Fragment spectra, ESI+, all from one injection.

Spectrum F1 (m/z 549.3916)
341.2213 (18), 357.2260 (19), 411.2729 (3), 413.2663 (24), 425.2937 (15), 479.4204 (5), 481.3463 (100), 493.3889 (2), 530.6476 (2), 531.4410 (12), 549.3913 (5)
Ion formula probably C36H53O4+. A better scan would help confirm this. Estimated probability 0.78. RT 11.9 min.

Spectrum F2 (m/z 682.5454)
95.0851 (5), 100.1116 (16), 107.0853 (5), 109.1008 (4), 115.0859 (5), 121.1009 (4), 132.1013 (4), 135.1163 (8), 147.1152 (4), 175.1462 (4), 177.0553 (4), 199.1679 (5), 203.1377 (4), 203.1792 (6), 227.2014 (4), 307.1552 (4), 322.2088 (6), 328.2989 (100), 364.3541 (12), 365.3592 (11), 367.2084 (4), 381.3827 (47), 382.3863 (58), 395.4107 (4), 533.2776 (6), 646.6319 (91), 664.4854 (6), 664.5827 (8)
Ion formula probably C37H72N5O6+. This ion alone may not settle the call. Estimated probability 0.60. RT 11.9 min.

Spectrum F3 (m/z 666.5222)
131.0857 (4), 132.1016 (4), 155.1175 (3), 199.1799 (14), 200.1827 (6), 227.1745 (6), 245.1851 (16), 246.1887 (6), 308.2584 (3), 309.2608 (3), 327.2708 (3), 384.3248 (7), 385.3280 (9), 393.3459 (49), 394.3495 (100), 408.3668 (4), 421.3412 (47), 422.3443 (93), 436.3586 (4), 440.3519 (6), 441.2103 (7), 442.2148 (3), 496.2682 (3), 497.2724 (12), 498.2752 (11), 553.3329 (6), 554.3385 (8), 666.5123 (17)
Ion formula probably C37H69N4O6+. What was isolated is the M+1 isotope of that ion. Estimated probability 0.59. RT 11.9 min.

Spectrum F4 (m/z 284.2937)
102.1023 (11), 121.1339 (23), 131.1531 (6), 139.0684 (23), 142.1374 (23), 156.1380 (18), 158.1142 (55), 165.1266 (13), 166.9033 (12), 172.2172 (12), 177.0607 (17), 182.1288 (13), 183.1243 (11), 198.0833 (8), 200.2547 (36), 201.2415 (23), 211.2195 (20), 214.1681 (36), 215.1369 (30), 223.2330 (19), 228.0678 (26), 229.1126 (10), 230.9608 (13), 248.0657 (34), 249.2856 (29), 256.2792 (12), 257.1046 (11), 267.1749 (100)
Ion formula probably C18H38NO+. RT 11.9 min.

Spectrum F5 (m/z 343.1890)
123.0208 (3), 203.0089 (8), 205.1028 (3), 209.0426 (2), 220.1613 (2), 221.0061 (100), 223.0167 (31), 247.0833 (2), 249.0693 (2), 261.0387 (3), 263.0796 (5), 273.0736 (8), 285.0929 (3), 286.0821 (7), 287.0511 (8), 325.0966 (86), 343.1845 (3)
The ion is C21H27O4+. A better scan would help confirm this. Some main peaks are unassigned, so the spectrum may be mixed. RT 12.0 min.

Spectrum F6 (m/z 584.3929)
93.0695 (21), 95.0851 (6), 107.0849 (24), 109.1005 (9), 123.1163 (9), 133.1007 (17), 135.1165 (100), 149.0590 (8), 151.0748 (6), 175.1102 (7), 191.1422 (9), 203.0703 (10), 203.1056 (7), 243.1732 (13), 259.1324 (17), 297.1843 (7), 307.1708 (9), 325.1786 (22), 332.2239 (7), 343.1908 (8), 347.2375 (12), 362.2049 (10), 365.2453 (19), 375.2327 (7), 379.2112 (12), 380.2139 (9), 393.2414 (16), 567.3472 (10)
Low-mass fragments fit 135.1165 C10H15+, 133.1007 C10H13+, 109.1005 C8H13+, 107.0849 C8H11+, 93.0695 C7H9+. No confident formula. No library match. RT 12.0 min.

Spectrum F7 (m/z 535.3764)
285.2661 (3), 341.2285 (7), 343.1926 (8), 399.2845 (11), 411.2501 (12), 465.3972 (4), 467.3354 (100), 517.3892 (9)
Ion formula probably C35H51O4+. A better scan would help confirm this. RT 12.0 min.

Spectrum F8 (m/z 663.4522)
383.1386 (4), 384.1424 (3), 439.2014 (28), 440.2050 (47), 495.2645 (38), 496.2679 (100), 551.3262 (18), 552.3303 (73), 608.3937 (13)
The ion is C42H64O4P+. Some main peaks are unassigned, so the spectrum may be mixed. RT 12.0 min.

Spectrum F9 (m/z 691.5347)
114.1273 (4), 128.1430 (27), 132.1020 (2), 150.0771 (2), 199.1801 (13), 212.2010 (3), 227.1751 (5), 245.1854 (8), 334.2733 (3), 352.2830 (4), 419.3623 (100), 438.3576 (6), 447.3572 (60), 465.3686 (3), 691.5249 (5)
Ion formula probably C39H71N4O6+. Estimated probability 0.54. RT 12.0 min.

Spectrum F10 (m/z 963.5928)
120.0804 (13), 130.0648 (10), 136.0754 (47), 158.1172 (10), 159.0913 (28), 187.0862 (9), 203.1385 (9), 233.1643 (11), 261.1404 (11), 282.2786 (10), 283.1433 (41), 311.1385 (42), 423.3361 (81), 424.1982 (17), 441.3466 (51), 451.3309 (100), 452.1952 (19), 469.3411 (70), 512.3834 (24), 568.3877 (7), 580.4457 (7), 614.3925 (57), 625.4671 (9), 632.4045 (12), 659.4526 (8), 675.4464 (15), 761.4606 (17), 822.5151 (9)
Low-mass fragments fit 159.0913 C10H11N2+, 158.1172 C8H16NO2+, 136.0754 C8H10NO+, 130.0648 C9H8N+, 120.0804 C8H10N+. Commonly read as 159.0913 (tryptophan immonium), 136.0754 (tyrosine immonium), though other structures fit. No confident formula. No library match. RT 12.0 min.

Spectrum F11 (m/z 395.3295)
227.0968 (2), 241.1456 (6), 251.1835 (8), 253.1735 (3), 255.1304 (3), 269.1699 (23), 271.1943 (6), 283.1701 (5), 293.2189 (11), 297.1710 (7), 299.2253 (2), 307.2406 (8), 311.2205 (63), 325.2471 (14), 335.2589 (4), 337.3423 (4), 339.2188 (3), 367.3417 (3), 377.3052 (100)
The ion is C28H43O+. A better scan would help confirm this. Some main peaks are unassigned, so the spectrum may be mixed. RT 12.0 min.

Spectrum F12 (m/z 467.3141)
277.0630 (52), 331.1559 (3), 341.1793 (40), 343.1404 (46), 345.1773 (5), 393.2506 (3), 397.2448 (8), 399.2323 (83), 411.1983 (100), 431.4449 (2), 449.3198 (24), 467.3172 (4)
Ion formula probably C30H43O4+. A better scan would help confirm this. Some main peaks are unassigned, so the spectrum may be mixed. RT 12.1 min.

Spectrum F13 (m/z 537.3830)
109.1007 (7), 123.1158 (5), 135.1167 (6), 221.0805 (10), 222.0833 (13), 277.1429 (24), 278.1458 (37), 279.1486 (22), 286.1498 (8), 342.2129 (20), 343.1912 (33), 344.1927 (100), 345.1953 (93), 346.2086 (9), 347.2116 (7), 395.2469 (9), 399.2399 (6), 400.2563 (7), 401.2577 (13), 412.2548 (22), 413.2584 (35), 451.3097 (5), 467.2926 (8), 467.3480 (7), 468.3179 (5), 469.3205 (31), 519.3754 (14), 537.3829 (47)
Losses from the precursor: C5H8 to 469.3205. Low-mass fragments fit 135.1167 C10H15+, 109.1007 C8H13+. No confident formula. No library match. RT 12.1 min.

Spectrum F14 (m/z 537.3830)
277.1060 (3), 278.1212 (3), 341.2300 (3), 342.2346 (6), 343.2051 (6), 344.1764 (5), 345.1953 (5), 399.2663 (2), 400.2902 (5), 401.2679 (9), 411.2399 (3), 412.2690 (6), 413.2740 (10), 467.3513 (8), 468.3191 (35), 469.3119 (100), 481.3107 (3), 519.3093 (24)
Ion formula probably C35H51O4+. What was isolated is the M+2 isotope of that ion. RT 12.1 min.

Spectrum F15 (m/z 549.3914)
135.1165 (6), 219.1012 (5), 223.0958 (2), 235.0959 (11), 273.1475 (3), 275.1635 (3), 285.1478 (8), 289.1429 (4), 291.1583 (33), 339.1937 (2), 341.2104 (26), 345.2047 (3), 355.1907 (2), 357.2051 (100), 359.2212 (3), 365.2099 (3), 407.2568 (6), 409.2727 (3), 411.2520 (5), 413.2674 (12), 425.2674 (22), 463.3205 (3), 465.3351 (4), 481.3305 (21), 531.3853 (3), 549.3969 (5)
Losses from the precursor: C5H8 to 481.3305. Ion formula probably C36H53O4+. Estimated probability 0.79. RT 12.1 min.

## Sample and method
Source given for the study: soil microbial community
MS platform: LTQ Orbitrap Velos Pro
Sample: time: 10 min after wet-up; method: LC-MS/MS positive mode, reversed-phase lipidomics; material: arid grassland soil; treatment: rewetting with water to 19% gravimetric water
Data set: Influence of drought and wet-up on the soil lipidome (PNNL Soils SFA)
